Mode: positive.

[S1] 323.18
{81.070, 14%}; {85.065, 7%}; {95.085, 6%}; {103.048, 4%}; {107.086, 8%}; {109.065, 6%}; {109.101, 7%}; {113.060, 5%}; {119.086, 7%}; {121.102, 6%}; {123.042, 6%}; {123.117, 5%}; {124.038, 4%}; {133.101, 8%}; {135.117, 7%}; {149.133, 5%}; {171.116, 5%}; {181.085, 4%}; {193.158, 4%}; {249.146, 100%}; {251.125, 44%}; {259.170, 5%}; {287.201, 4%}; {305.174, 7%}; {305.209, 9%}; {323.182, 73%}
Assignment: By mass alone: 133.101 C10H13+, 109.101 C8H13+, 107.086 C8H11+, 85.065 C5H9O+, 81.070 C6H9+. Formula: undetermined. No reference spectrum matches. tR 9.3 min.

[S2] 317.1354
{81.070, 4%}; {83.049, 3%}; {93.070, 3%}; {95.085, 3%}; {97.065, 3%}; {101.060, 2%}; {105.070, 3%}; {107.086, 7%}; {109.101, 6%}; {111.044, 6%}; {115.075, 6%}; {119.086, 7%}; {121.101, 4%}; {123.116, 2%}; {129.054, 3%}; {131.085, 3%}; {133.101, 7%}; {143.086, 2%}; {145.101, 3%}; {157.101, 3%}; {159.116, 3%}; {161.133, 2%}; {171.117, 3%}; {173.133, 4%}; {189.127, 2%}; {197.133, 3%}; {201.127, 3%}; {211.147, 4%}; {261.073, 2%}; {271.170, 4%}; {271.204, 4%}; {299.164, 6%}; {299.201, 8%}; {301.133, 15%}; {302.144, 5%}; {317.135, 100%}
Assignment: By mass alone: 133.101 C10H13+, 119.086 C9H11+, 115.075 C6H11O2+, 109.101 C8H13+, 107.086 C8H11+. Formula: undetermined. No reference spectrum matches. tR 9.3 min.

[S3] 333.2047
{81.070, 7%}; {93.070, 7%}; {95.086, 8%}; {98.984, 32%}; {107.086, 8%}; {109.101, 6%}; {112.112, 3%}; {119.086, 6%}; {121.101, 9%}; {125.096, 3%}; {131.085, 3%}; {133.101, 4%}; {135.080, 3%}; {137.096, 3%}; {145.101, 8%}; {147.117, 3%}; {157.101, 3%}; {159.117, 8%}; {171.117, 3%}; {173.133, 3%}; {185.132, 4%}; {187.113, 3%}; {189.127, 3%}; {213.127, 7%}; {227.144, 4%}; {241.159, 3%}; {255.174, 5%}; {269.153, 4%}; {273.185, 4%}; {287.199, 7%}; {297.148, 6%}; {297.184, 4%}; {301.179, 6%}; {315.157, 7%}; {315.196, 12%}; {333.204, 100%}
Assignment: By mass alone: 159.117 C12H15+, 145.101 C11H13+, 121.101 C9H13+, 107.086 C8H11+, 95.086 C7H11+. Formula: undetermined. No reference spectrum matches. tR 9.3 min.

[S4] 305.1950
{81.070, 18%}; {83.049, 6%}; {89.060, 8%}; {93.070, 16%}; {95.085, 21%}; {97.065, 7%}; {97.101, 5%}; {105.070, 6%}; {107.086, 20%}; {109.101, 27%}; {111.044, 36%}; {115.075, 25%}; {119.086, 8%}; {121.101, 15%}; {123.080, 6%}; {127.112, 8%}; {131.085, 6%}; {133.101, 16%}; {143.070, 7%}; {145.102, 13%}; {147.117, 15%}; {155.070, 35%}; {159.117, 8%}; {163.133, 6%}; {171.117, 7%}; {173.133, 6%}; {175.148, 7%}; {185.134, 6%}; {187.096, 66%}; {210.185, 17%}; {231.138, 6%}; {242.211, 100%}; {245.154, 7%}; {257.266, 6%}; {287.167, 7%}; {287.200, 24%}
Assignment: By mass alone: 115.075 C6H11O2+, 109.101 C8H13+, 107.086 C8H11+, 95.085 C7H11+, 81.070 C6H9+. Formula: undetermined. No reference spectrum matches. tR 9.4 min.

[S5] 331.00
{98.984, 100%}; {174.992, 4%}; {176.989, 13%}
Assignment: Best ion formula, uncertain: C10H14KN2O4S2+. What was isolated is the M+2 isotope of that ion. tR 9.4 min.

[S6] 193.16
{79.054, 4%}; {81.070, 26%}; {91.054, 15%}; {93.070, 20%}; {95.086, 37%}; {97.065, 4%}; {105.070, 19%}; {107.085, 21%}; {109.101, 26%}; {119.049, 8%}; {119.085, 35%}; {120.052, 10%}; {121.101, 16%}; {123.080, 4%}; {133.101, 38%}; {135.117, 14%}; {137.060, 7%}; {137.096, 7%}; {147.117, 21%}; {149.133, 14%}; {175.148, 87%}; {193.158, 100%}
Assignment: By mass alone: 133.101 C10H13+, 119.085 C9H11+, 109.101 C8H13+, 95.086 C7H11+, 81.070 C6H9+. Formula: undetermined. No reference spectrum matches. tR 9.4 min.

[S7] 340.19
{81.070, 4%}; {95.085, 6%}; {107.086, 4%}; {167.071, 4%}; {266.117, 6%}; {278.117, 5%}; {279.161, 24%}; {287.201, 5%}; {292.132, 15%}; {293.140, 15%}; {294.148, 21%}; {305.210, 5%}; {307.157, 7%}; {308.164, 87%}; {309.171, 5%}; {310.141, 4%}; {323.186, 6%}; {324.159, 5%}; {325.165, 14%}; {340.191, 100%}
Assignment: By mass alone: 107.086 C8H11+, 95.085 C7H11+, 81.070 C6H9+. Formula: undetermined. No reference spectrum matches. tR 9.4 min.

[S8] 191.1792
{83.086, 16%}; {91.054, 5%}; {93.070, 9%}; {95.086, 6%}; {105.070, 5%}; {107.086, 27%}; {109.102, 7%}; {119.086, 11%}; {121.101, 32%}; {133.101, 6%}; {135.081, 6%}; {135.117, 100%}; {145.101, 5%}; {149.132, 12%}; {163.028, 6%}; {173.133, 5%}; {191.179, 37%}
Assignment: By mass alone: 149.132 C11H17+, 135.117 C10H15+, 121.101 C9H13+, 107.086 C8H11+, 83.086 C6H11+. Formula: undetermined. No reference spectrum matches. tR 9.4 min.

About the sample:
Source given for the study: environmental samples
Mass spectrometer: Q Exactive
Preparation in this study: Seawater dissolved organic matter extracted by solid phase extraction on PPL cartridges; analysed by LC-MS/MS on a Q Exactive.
Material: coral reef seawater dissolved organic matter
Setting: coral reef
Extract: PPL solid phase extraction
Title: Coral Reef DOM - HRAMP
Keywords: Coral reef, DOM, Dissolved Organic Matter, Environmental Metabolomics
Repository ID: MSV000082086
